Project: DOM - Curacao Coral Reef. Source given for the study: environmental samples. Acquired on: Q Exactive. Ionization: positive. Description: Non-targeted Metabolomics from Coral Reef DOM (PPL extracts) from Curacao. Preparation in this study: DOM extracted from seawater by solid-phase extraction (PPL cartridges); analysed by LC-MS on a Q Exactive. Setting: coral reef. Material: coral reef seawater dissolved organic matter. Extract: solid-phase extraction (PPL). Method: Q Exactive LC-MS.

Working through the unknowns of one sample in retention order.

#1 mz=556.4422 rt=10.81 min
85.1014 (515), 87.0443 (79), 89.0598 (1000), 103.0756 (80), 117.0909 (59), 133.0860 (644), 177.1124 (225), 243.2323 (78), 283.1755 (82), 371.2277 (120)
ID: Tentatively Octaethylene glycol monododecyl ether, CCCCCCCCCCCCOCCOCCOCCOCCOCCOCCOCCOCCO or a related isomer (C28H58O9, [M+NH4]+). Class: Organooxygen compounds. Estimated probability 0.56.
Structure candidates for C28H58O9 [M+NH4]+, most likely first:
  Octaethylene glycol monododecyl ether, CCCCCCCCCCCCOCCOCCOCCOCCOCCOCCOCCOCCO: 0.56
  other: 0.44

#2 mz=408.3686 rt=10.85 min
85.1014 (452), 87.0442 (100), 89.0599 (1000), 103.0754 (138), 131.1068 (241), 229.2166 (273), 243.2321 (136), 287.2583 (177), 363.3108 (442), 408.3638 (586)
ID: Losses from the precursor: C2H7N to 363.3108. Low-mass fragments fit 131.1068 C7H15O2+, 103.0754 C5H11O2+, 89.0599 C4H9O2+, 87.0442 C4H7O2+, 85.1014 C6H13+. Commonly read as 89.0599 (polyethylene glycol unit), though other structures fit. Formula: undetermined. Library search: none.

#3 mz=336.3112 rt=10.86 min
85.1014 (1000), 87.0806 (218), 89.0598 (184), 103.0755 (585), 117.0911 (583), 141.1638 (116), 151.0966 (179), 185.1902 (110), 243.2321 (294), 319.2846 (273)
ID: Losses from the precursor: NH3 to 319.2846. Tentatively Triethylene Glycol Monododecyl Ether, CCCCCCCCCCCCOCCOCCOCCO or a related isomer (C18H38O4, [M+NH4]+). Class: Organooxygen compounds. Estimated probability 0.59.

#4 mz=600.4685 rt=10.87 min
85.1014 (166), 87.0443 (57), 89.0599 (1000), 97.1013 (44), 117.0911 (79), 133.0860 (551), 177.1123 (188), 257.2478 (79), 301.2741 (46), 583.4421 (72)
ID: Tentatively CCCCCCCCCCOCC(C)OCC(C)OCCOCCOCCOCCOCCOCCOCCO or a related isomer (C30H62O10, [M+NH4]+). Class: Organooxygen compounds. Estimated probability 0.50.
Structure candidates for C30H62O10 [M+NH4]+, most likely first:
  CCCCCCCCCCOCC(C)OCC(C)OCCOCCOCCOCCOCCOCCOCCO: 0.50
  Polidocanol, CCCCCCCCCCCCOCCOCCOCCOCCOCCOCCOCCOCCOCCO: 0.03
  other: 0.47

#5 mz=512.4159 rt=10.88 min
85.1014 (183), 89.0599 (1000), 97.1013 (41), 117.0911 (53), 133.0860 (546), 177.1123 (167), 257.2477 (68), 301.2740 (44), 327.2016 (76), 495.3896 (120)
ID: Losses from the precursor: NH3 to 495.3896. Tentatively Dodecylheptaglycol, CCCCCCCCCCCCOCCOCCOCCOCCOCCOCCOCCO or a related isomer (C26H54O8, [M+NH4]+). Class: Organooxygen compounds. Estimated probability 0.56.
Structure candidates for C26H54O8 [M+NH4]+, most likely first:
  Dodecylheptaglycol, CCCCCCCCCCCCOCCOCCOCCOCCOCCOCCOCCO: 0.56
  other: 0.44

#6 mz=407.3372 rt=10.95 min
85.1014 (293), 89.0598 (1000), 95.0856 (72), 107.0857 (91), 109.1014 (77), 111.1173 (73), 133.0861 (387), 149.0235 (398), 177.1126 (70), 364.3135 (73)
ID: Tentatively Laureth-5, CCCCCCCCCCCCOCCOCCOCCOCCOCCO or a related isomer (C22H46O6, [M+H]+). Class: Organooxygen compounds. Estimated probability 0.67.
Structure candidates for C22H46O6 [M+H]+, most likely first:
  Laureth-5, CCCCCCCCCCCCOCCOCCOCCOCCOCCO: 0.17
  other: 0.83

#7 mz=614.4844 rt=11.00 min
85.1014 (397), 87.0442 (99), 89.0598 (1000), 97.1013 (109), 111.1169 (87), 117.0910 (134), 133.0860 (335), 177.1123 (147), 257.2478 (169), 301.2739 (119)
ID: C31H68NO10+; most likely C31H64O10 as [M+NH4]+. No structure assigned. Class: Organooxygen compounds. Estimated probability 0.95.
Structure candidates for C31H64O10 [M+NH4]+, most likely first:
  CCCCCCCCCCOCCOCCOCCOCCOCCOCCOCCOCCOCCOC(C)C: 0.18
  other: 0.82

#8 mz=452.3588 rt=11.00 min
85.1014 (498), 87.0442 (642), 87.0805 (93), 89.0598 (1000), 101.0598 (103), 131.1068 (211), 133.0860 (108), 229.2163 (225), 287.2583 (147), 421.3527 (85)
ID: Tentative composition C23H50NO7+. Estimated probability 0.67.

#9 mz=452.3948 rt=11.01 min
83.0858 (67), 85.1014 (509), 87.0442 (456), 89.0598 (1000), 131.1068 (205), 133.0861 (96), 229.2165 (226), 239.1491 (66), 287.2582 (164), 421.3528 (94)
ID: C24H54NO6+; most likely C24H50O6 as [M+NH4]+. No structure assigned. Estimated probability 0.73.

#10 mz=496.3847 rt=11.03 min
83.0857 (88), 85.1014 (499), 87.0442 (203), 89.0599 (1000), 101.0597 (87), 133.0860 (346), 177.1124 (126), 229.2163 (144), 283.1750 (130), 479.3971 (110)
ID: C25H54NO8+; most likely C25H50O8 as [M+NH4]+. No structure assigned. Class: Carboxylic acids and derivatives. Estimated probability 0.83.
Structure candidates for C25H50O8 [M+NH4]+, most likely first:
  CCCCCCCCCCCCCOCCOCCOCCOCCOCCOCC(=O)O: 0.15
  CCCCCCCCCCCCCOC(=O)COCCOCCOCCOCCOCCO (in silico): 0.06
  other: 0.79

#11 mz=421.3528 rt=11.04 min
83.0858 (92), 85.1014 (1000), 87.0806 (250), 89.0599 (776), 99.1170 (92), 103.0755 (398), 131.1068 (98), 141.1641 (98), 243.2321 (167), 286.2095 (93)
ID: C23H49O6+; most likely C23H48O6 as [M+H]+. No structure assigned. Class: Organooxygen compounds. Estimated probability 0.85.

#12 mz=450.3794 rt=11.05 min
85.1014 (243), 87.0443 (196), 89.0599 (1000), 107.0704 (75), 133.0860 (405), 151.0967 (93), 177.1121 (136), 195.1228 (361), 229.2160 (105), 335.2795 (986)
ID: Tentative composition C24H52NO6+. Estimated probability 0.51.

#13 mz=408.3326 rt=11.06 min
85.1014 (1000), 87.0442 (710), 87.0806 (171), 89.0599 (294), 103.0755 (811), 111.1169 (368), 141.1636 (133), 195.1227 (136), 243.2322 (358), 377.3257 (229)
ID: C21H46NO6+; most likely C21H42O6 as [M+NH4]+. No structure assigned. Estimated probability 0.83.

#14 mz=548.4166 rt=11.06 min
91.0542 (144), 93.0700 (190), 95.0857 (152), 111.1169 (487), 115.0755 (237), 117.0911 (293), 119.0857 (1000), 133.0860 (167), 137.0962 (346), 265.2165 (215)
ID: C29H58NO8+; most likely C29H54O8 as [M+NH4]+. No structure assigned. Estimated probability 0.88.

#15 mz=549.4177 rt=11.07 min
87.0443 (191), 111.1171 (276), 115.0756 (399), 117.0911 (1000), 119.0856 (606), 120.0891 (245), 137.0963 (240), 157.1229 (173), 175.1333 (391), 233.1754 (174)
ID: Tentative composition C29H58NO8+. The selected precursor is its M+1 isotope peak. Estimated probability 0.76.
